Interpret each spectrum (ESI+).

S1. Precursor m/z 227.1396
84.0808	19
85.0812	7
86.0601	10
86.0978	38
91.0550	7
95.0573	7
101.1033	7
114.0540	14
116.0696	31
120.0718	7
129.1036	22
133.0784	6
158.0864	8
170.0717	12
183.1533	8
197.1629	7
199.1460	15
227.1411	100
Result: Small ions: 116.0696 C5H10NO2+, 91.0550 C7H7+, 86.0601 C4H8NO+, 84.0808 C5H10N+. RT = 1.6 min

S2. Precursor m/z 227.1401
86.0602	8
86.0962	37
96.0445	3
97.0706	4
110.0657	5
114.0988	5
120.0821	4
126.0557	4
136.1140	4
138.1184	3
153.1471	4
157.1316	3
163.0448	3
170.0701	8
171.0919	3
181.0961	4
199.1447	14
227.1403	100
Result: C11H19N2O3+; most likely C11H18N2O3 as [M+H]+. No structure assigned. (p = 0.75). RT = 1.6 min.
Peak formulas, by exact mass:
- 86.0602 = C4H8NO+
- 86.0962 = C5H12N+
- 96.0445 = C5H6NO+
- 126.0557 = C6H8NO2+
- 181.0961 = C9H13N2O2+ (C2H6O lost)
- 199.1447 = C10H19N2O2+ (CO lost)
- 227.1403 = precursor

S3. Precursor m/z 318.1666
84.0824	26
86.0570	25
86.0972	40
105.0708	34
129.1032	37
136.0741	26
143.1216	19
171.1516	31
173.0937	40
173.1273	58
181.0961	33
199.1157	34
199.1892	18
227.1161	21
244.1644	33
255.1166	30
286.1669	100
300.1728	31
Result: Ion formula probably C13H24N3O6+. This scan alone may not settle the call. RT = 1.6 min

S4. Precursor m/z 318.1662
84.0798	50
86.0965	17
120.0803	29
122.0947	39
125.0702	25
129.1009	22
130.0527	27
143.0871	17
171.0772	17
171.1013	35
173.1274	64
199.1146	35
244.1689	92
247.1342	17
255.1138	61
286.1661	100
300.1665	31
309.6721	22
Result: Ion formula probably C13H24N3O6+. This scan alone may not settle the call. RT = 1.6 min

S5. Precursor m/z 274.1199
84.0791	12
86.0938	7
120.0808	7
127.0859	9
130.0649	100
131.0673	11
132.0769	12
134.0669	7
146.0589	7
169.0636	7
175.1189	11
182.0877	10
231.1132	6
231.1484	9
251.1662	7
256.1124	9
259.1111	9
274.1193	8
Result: C14H16N3O3+; most likely C14H15N3O3 as [M+H]+. No structure assigned. This scan alone may not settle the call. (p = 0.74). RT = 1.6 min.
Peak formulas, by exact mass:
- 127.0859 = C6H11N2O+
- 130.0649 = C9H8N+
- 132.0769 = C4H10N3O2+
- 146.0589 = C9H8NO+
- 169.0636 = C12H9O+
- 231.1132 = C13H15N2O2+ (HNCO lost)
- 274.1193 = precursor

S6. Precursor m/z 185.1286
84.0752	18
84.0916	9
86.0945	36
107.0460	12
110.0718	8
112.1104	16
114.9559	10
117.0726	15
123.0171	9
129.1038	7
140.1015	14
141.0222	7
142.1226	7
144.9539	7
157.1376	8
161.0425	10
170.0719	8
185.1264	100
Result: Ion formula probably C9H17N2O2+. Some main peaks are unassigned, so the spectrum may be mixed. RT = 1.6 min

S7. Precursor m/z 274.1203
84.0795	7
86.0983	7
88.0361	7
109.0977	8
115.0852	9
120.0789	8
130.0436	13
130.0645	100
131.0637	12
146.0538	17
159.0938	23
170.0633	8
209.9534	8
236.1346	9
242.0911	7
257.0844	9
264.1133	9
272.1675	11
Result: C14H16N3O3+; most likely C14H15N3O3 as [M+H]+. No structure assigned. This scan alone may not settle the call. (p = 0.75). RT = 1.6 min.
Peak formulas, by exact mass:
- 84.0795 = C5H10N+
- 115.0852 = C5H11N2O+
- 130.0645 = C9H8N+
- 242.0911 = C13H12N3O2+ (CH4O lost)

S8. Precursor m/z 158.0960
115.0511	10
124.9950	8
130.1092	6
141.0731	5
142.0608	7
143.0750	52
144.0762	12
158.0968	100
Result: Ion formula probably C11H12N+. RT = 1.6 min

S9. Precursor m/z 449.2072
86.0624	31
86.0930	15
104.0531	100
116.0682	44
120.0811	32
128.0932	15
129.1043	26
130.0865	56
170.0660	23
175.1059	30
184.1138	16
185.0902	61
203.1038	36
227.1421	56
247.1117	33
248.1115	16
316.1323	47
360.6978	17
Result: Ion formula probably C18H33N4O7S+. (p = 0.58). RT = 1.7 min.
Peak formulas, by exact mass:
- 104.0531 = C4H10NS+
- 130.0865 = C6H12NO2+
- 170.0660 = C4H12NO6+
- 175.1059 = C7H15N2O3+
- 184.1138 = C10H18NS+
- 185.0902 = C8H13N2O3+
- 203.1038 = C11H13N3O+•
- 227.1421 = C16H19O+
- 247.1117 = C10H19N2O3S+
- 248.1115 = C10H18NO6+
- 316.1323 = C13H22N3O4S+
Chance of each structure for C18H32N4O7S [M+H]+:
- CSCCC(NC(=O)C(NC(=O)C(N)C(C)O)C(C)O)C(=O)N1CCCC1C(=O)O: 0.33
- none of these: 0.67

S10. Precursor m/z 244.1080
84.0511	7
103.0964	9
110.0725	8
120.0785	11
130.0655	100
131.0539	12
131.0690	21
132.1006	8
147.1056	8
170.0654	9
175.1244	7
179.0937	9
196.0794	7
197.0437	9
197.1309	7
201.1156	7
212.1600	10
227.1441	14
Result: C13H14N3O2+; most likely C13H13N3O2 as [M+H]+. No structure assigned. (p = 0.83). RT = 1.7 min.
Peak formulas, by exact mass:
- 130.0655 = C9H8N+

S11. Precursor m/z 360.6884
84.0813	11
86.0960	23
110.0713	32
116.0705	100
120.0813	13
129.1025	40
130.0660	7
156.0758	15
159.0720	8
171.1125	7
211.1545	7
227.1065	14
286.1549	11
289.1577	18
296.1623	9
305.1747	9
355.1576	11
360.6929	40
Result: Small ions: 129.1025 C6H13N2O+, 116.0705 C5H10NO2+, 86.0960 C5H12N+, 84.0813 C5H10N+. RT = 1.7 min

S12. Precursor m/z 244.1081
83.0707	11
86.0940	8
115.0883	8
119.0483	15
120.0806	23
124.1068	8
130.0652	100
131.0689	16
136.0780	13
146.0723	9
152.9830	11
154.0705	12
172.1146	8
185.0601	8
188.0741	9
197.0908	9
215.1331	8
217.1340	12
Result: C13H14N3O2+; most likely C13H13N3O2 as [M+H]+. No structure assigned. (p = 0.84). RT = 1.7 min.
Peak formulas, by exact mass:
- 119.0483 = C8H7O+
- 130.0652 = C9H8N+
- 185.0601 = C12H9O2+ (CH5N3 lost)

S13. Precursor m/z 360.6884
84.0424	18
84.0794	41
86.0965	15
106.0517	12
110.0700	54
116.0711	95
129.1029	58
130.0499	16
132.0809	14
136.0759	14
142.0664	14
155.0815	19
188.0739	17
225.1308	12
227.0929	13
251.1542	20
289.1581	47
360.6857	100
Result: Small ions: 136.0759 C8H10NO+, 132.0809 C9H10N+, 130.0499 C5H8NO3+, 129.1029 C6H13N2O+, 116.0711 C5H10NO2+, 86.0965 C5H12N+, 84.0794 C5H10N+. RT = 1.7 min

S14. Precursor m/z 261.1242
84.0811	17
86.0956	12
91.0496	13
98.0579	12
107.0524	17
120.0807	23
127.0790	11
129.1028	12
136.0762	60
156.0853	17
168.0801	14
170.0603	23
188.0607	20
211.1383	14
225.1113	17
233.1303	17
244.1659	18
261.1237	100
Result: Ion formula probably C14H17N2O3+. RT = 1.7 min

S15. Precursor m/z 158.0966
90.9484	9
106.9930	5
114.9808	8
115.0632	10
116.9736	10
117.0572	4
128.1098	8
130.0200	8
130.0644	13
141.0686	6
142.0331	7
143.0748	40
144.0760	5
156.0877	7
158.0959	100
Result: C11H12N+; most likely C11H11N as [M+H]+. No structure assigned. RT = 1.7 min

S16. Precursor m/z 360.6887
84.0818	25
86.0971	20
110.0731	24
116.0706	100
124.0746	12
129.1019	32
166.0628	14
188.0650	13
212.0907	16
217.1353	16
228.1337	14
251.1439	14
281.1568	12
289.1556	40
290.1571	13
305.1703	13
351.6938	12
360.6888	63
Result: Small ions: 116.0706 C5H10NO2+, 86.0971 C5H12N+, 84.0818 C5H10N+. RT = 1.7 min

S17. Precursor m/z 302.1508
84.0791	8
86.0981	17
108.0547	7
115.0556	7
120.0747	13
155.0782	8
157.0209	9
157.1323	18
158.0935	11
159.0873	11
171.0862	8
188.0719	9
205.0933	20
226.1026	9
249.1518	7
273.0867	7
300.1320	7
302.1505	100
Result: Ion formula probably C16H20N3O3+. This scan alone may not settle the call. RT = 1.7 min

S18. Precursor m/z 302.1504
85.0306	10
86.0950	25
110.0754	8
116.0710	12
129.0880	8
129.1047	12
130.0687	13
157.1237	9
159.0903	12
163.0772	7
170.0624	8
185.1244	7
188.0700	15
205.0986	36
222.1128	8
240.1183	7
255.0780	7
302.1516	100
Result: C16H20N3O3+; most likely C16H19N3O3 as [M+H]+. No structure assigned. RT = 1.7 min

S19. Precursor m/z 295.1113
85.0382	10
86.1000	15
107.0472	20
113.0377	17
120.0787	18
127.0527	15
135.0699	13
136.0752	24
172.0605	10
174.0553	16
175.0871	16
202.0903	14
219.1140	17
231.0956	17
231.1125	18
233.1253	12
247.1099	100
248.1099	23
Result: Ion formula probably C14H19N2O3S+. This scan alone may not settle the call. RT = 1.7 min

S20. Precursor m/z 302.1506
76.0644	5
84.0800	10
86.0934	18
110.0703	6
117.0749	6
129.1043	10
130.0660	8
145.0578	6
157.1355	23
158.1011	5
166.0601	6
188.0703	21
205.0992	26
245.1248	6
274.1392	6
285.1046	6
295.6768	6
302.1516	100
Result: C16H20N3O3+; most likely C16H19N3O3 as [M+H]+. No structure assigned. RT = 1.7 min

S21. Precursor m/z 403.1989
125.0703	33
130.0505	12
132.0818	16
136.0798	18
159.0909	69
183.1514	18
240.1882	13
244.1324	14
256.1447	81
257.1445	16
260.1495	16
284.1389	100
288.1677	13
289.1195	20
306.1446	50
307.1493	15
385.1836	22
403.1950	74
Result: Tentatively CC(O)C(NC(=O)C(Cc1c[nH]c2ccccc12)NC(=O)C1CCCN1)C(=O)O or a related isomer (C20H26N4O5, [M+H]+). (p = 0.60). RT = 1.7 min.
Peak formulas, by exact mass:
- 125.0703 = C6H9N2O+
- 130.0505 = C5H8NO3+
- 159.0909 = C10H11N2+
- 240.1882 = C18H24+•
- 244.1324 = C15H18NO2+
- 256.1447 = C15H18N3O+
- 260.1495 = C12H22NO5+
- 284.1389 = C16H18N3O2+
- 306.1446 = C15H20N3O4+ (C5H7NO lost)
- 385.1836 = C20H25N4O4+ (H2O lost)
- 403.1950 = precursor
Chance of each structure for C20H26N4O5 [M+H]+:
- CC(O)C(NC(=O)C(Cc1c[nH]c2ccccc12)NC(=O)C1CCCN1)C(=O)O: 0.60
- none of these: 0.40

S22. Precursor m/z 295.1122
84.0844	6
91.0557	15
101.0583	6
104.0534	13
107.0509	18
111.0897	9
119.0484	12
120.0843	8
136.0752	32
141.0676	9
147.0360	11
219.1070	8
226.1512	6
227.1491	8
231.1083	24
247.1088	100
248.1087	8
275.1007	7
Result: Ion formula probably C14H19N2O3S+. This scan alone may not settle the call. RT = 1.8 min

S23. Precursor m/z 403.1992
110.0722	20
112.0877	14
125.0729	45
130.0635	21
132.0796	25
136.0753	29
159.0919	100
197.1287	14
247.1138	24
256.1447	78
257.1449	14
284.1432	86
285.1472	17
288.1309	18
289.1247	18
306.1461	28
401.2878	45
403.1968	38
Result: Tentatively CC(O)C(NC(=O)C(Cc1c[nH]c2ccccc12)NC(=O)C1CCCN1)C(=O)O or a related isomer (C20H26N4O5, [M+H]+). (p = 0.60). RT = 1.8 min.
Peak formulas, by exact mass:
- 130.0635 = C9H8N+
- 132.0796 = C9H10N+
- 136.0753 = C8H10NO+
- 159.0919 = C10H11N2+
- 197.1287 = C10H17N2O2+
- 256.1447 = C15H18N3O+
- 403.1968 = precursor
Chance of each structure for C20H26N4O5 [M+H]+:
- CC(O)C(NC(=O)C(Cc1c[nH]c2ccccc12)NC(=O)C1CCCN1)C(=O)O: 0.60
- none of these: 0.40

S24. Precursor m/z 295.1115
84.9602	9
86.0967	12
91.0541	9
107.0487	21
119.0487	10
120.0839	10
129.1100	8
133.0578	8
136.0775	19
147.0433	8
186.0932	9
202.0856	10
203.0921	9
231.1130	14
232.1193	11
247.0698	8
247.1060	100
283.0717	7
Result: Ion formula probably C14H19N2O3S+. This scan alone may not settle the call. (p = 0.72). RT = 1.8 min.
Peak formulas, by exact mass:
- 86.0967 = C5H12N+
- 91.0541 = C7H7+
- 107.0487 = C7H7O+
- 119.0487 = C8H7O+
- 136.0775 = C5H14NOS+
- 147.0433 = C9H7O2+
- 186.0932 = C9H16NOS+
- 202.0856 = C12H12NO2+ (C2H7NOS lost)
- 231.1130 = C13H15N2O2+ (CH4OS lost)
- 232.1193 = C13H16N2O2+•
- 247.1060 = C13H15N2O3+ (CH4S lost)
Chance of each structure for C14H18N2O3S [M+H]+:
- CSCCC1NC(=O)C(Cc2ccc(O)cc2)NC1=O: 0.30
- none of these: 0.70

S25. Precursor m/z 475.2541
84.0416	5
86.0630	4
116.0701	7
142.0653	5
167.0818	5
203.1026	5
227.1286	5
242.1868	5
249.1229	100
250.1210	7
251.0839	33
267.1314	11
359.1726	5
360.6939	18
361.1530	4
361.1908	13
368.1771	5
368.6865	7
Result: Ion formula probably C22H36N4NaO6+. This scan alone may not settle the call. (p = 0.87). RT = 1.8 min.
Peak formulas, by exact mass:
- 84.0416 = C2H7NNaO+
- 116.0701 = C5H10NO2+
- 142.0653 = C10H8N+
- 368.1771 = C15H27N3NaO6+

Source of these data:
Study organism: Homo sapiens
MS platform: maXis
Study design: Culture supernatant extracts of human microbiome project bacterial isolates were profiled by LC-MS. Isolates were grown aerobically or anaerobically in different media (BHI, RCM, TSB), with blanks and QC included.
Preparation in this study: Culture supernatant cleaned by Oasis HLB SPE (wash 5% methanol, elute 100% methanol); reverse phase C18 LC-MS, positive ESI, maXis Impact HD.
Sample metadata: extract: SPE, 100% methanol elution; setting: anaerobic; medium: brain heart infusion broth; material: culture supernatant; strain: Deinococcus grandis SK125; method: C18 reverse phase, positive ESI, maXis Impact HD
Title: HMP cultures full set
Accession: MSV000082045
